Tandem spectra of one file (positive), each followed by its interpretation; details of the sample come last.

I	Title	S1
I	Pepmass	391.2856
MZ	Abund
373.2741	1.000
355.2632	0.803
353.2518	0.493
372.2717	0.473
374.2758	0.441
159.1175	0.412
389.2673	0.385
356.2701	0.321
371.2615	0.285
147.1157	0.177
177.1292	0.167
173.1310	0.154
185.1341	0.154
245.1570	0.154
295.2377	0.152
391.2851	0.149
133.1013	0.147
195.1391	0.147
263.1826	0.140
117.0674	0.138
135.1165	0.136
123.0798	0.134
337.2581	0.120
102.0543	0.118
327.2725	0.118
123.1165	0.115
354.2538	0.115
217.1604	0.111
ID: Ion formula C24H39O4+; adduct and structure open. Retention time: 313 s.

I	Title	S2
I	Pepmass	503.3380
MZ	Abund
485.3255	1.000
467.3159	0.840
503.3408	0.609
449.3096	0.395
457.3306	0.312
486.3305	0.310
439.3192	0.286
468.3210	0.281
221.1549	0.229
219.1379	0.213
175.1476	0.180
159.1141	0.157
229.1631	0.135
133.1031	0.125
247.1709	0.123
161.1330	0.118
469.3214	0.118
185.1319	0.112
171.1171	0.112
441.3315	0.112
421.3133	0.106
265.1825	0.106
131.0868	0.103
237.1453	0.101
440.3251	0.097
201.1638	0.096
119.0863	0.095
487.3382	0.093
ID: Precursor loses H2O to 485.3255, 2 H2O to 467.3159, CH2O2 to 457.3306, CH2O2 + H2O to 439.3192. Fragments with one fitting formula: 171.1171 C13H15+, 161.1330 C12H17+, 119.0863 C9H11+. Retention time: 313 s.

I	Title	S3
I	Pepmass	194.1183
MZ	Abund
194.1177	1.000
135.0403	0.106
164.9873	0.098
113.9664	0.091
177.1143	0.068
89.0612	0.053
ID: C11H16NO2+; most likely C11H15NO2 as [M+H]+. No structure assigned. Retention time: 316 s.

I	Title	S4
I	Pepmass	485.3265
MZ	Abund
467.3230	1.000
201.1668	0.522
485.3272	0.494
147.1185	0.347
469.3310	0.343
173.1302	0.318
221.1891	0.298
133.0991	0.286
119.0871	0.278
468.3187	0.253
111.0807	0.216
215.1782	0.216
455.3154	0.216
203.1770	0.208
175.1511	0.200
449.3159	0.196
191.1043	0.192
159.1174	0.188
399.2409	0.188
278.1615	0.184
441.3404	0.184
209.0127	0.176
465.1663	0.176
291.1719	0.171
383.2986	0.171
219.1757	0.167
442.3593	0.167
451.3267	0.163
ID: Ion formula C30H45O5+; adduct and structure open. Much of the strong signal is not assigned to this ion. Retention time: 309 s.

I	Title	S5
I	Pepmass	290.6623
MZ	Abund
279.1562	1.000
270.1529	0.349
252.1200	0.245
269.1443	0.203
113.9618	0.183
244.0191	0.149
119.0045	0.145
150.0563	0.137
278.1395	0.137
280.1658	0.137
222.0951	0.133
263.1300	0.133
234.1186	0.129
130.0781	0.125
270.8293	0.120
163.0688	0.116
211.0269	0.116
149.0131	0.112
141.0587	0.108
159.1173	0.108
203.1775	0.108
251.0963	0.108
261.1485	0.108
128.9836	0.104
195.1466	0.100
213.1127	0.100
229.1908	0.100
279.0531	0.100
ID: Unknown. Retention time: 319 s.

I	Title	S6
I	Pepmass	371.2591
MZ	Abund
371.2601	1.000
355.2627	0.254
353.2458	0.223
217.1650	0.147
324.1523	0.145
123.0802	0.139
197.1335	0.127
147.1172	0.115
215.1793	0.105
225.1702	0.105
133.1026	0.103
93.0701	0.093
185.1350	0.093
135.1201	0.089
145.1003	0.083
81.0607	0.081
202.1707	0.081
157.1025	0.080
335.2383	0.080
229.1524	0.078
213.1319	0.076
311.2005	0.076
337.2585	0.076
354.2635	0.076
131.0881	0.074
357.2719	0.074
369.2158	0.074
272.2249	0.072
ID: Ion formula C24H35O3+; adduct and structure open. Retention time: 315 s.

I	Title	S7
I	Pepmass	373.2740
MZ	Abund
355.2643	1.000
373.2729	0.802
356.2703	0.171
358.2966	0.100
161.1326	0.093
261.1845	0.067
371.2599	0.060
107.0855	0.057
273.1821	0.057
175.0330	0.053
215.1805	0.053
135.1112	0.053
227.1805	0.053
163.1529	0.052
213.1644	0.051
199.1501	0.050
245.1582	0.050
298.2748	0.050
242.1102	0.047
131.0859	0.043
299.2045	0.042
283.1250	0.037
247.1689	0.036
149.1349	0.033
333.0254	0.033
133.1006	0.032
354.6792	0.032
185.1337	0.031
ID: C24H37O3+; most likely C24H36O3 as [M+H]+. No structure assigned. Class: Steroids and steroid derivatives. Estimated probability 0.76. Retention time: 322 s.
Peaks:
- m/z 107.0855 C8H11+
- m/z 131.0859 C10H11+
- m/z 161.1326 C12H17+
- m/z 213.1644 C16H21+ (loss of C8H16O3)
- m/z 215.1805 C16H23+ (loss of C8H14O3)
- m/z 227.1805 C17H23+ (loss of C7H14O3)
- m/z 261.1845 C17H25O2+ (loss of C7H12O)
- m/z 355.2643 C24H35O2+ (loss of H2O)
- m/z 373.2729 C24H37O3+ precursor

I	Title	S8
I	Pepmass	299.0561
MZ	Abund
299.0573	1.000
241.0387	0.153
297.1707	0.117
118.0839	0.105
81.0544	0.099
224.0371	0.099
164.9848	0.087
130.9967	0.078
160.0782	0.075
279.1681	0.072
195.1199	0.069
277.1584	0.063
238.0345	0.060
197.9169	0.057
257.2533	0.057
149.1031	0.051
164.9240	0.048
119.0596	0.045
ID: Tentative composition C16H11O6+. A better scan would help confirm this. Retention time: 323 s.

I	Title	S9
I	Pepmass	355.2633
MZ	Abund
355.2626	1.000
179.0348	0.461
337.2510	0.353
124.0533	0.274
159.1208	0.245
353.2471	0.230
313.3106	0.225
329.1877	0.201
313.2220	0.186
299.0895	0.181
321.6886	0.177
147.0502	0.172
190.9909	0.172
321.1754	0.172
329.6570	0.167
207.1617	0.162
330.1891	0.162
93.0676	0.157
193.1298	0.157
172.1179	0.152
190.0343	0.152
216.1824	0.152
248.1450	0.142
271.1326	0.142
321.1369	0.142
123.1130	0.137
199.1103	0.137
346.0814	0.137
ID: Tentative composition C24H35O2+. Much of the strong signal is not assigned to this ion. Retention time: 320 s.

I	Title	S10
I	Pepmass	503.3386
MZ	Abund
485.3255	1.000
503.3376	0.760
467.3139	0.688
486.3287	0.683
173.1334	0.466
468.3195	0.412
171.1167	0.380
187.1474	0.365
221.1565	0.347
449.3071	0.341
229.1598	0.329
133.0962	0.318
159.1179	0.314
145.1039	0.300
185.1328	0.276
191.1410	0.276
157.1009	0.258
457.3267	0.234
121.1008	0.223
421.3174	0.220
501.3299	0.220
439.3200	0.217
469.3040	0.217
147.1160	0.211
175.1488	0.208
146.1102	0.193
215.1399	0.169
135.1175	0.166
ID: C30H47O6+; most likely C30H46O6 as [M+H]+. No structure assigned. Estimated probability 0.73. Retention time: 310 s.
Peaks:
- m/z 121.1008 C9H13+
- m/z 135.1175 C10H15+
- m/z 147.1160 C11H15+
- m/z 157.1009 C12H13+
- m/z 159.1179 C12H15+
- m/z 171.1167 C13H15+
- m/z 173.1334 C13H17+
- m/z 175.1488 C13H19+
- m/z 185.1328 C14H17+
- m/z 187.1474 C14H19+
- m/z 229.1598 C16H21O+
- m/z 439.3200 C29H43O3+ (loss of CH2O2 + H2O)
- m/z 449.3071 C30H41O3+ (loss of 3 H2O)
- m/z 467.3139 C30H43O4+ (loss of 2 H2O)
- m/z 485.3255 C30H45O5+ (loss of H2O)
- m/z 503.3376 C30H47O6+ precursor

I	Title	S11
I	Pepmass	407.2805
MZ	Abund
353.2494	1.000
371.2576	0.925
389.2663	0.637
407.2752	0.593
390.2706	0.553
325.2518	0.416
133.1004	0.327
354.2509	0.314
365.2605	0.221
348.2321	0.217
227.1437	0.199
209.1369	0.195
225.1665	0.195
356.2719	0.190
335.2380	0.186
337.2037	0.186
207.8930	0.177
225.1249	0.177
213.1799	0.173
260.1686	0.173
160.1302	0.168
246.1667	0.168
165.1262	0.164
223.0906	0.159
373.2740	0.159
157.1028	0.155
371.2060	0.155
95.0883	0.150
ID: Precursor loses 2 H2O to 371.2576, 3 H2O to 353.2494. Retention time: 317 s.

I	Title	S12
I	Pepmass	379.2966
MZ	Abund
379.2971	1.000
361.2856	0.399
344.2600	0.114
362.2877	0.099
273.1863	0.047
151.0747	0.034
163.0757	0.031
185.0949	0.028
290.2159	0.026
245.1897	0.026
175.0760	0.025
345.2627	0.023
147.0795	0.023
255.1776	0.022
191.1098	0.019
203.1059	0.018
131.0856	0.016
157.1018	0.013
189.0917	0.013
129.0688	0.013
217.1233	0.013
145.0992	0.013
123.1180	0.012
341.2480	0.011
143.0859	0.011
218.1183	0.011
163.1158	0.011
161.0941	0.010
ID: C22H39N2O3+; most likely C22H38N2O3 as [M+H]+. No structure assigned. Estimated probability 0.79. Retention time: 309 s.
Peaks:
- m/z 147.0795 C10H11O+
- m/z 151.0747 C9H11O2+
- m/z 163.0757 C10H11O2+
- m/z 175.0760 C11H11O2+
- m/z 185.0949 C13H13O+ (loss of C9H26N2O2)
- m/z 203.1059 C13H15O2+ (loss of C9H24N2O)
- m/z 245.1897 C17H25O+ (loss of C5H14N2O2)
- m/z 344.2600 C22H34NO2+ (loss of H2O + NH3)
- m/z 361.2856 C22H37N2O2+ (loss of H2O)
- m/z 379.2971 C22H39N2O3+ precursor

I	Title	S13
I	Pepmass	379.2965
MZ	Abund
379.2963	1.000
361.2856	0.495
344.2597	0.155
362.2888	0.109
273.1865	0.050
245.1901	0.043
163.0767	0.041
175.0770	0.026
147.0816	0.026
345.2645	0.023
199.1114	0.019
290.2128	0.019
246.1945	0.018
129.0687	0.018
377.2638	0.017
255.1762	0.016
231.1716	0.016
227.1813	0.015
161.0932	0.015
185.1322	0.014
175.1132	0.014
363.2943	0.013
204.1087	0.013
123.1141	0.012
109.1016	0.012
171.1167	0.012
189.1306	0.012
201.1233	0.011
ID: C22H39N2O3+; most likely C22H38N2O3 as [M+H]+. No structure assigned. Estimated probability 0.79. Retention time: 311 s.
Peaks:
- m/z 245.1901 C17H25O+ (loss of C5H14N2O2)
- m/z 344.2597 C22H34NO2+ (loss of H2O + NH3)
- m/z 361.2856 C22H37N2O2+ (loss of H2O)
- m/z 379.2963 C22H39N2O3+ precursor

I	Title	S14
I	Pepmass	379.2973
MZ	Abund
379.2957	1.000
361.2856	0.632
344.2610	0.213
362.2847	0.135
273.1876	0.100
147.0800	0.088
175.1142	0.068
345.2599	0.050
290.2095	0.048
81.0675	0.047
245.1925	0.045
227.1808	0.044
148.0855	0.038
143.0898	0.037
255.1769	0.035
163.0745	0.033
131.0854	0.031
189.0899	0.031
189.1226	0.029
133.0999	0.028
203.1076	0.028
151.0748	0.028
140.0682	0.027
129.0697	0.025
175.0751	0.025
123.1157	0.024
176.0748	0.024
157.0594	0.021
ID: Tentative composition C22H39N2O3+. A better scan would help confirm this. Estimated probability 0.77. Retention time: 308 s.
Peaks:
- m/z 129.0697 C10H9+
- m/z 131.0854 C10H11+
- m/z 133.0999 C10H13+
- m/z 147.0800 C10H11O+
- m/z 151.0748 C9H11O2+
- m/z 163.0745 C10H11O2+
- m/z 189.0899 C12H13O2+ (loss of C10H26N2O)
- m/z 189.1226 C8H17N2O3+ (loss of C14H22)
- m/z 203.1076 C13H15O2+ (loss of C9H24N2O)
- m/z 290.2095 C18H28NO2+ (loss of C4H11NO)
- m/z 361.2856 C22H37N2O2+ (loss of H2O)
- m/z 379.2957 C22H39N2O3+ precursor

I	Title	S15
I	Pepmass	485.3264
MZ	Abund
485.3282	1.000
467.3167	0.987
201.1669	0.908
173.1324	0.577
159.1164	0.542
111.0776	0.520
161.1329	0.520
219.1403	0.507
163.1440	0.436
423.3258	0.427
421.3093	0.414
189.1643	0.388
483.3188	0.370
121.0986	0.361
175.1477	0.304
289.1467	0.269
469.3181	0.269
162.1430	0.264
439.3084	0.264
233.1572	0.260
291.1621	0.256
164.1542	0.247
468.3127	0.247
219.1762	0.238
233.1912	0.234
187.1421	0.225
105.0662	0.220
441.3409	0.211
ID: Ion formula C30H45O5+; adduct and structure open. Much of the strong signal is not assigned to this ion. Retention time: 318 s.

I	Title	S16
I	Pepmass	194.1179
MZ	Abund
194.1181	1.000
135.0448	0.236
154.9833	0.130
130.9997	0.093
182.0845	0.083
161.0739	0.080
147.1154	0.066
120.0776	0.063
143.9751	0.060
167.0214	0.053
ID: Tentative composition C11H16NO2+. Retention time: 318 s.

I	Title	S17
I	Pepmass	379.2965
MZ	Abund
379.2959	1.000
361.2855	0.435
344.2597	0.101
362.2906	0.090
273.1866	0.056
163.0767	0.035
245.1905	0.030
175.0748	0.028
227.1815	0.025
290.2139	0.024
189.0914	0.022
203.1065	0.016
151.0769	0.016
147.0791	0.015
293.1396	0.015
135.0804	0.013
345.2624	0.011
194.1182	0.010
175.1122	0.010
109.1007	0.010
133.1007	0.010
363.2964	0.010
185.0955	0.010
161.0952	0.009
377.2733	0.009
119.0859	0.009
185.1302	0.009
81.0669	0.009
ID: C22H39N2O3+; most likely C22H38N2O3 as [M+H]+. No structure assigned. Estimated probability 0.79. Retention time: 310 s.
Peaks:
- m/z 175.0748 C11H11O2+
- m/z 189.0914 C12H13O2+ (loss of C10H26N2O)
- m/z 245.1905 C17H25O+ (loss of C5H14N2O2)
- m/z 344.2597 C22H34NO2+ (loss of H2O + NH3)
- m/z 361.2855 C22H37N2O2+ (loss of H2O)
- m/z 379.2959 C22H39N2O3+ precursor

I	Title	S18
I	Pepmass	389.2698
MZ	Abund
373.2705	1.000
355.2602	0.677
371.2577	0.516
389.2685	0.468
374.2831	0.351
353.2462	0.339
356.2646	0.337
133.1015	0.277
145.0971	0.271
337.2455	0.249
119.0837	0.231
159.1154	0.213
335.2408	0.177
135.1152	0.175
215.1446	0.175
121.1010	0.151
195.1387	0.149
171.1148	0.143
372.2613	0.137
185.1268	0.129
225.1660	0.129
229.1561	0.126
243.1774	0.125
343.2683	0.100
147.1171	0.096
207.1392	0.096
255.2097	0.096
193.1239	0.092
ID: Ion formula C24H37O4+; adduct and structure open. A better scan would help confirm this. Retention time: 316 s.

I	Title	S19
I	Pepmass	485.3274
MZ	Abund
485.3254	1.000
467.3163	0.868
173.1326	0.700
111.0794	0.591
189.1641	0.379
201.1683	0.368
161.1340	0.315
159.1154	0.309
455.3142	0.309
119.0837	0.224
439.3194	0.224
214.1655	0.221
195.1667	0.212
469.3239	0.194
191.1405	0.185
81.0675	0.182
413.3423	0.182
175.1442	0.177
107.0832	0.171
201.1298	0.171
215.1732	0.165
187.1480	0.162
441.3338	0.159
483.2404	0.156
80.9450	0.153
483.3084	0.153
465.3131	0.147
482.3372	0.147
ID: Ion formula C30H45O5+; adduct and structure open. Retention time: 320 s.

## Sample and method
Species: Mus musculus
Instrument: maXis
Preparation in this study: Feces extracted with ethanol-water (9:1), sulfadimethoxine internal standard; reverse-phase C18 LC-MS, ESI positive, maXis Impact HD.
Strain: C57Bl/6
Treatment: normal chow diet
Time: 11 months
Genotype: Iga knockout
Extract: ethanol-water (9:1)
Material: feces
Antibiotics: none
Health: NASH, adenomas, no IgA
Method: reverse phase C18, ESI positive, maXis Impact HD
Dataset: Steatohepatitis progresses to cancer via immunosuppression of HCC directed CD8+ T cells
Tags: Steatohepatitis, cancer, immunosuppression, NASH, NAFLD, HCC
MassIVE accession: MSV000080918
